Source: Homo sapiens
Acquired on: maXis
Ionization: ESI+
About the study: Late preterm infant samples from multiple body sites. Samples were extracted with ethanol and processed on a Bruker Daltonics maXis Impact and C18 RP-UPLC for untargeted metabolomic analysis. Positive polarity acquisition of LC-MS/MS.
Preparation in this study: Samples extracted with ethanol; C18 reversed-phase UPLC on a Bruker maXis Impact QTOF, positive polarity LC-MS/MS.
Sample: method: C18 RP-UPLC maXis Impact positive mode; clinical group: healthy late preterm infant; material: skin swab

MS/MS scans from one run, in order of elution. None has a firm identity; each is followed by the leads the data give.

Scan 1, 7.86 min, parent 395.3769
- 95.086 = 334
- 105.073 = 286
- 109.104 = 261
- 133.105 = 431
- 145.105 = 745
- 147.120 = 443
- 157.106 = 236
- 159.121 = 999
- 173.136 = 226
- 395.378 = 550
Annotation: By mass alone: 95.086 C7H11+.

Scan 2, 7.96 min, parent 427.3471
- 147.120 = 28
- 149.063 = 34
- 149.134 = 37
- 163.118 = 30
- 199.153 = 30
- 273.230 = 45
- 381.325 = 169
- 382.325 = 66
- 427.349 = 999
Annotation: Precursor loses CH3NO to 382.325. By mass alone: 149.134 C11H17+.

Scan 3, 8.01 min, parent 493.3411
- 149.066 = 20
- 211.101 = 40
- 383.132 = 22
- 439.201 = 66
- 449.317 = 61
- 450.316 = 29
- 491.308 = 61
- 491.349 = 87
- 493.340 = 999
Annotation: Ion formula probably C29H46N2NaO3+. Another ion of the same compound would help confirm this.
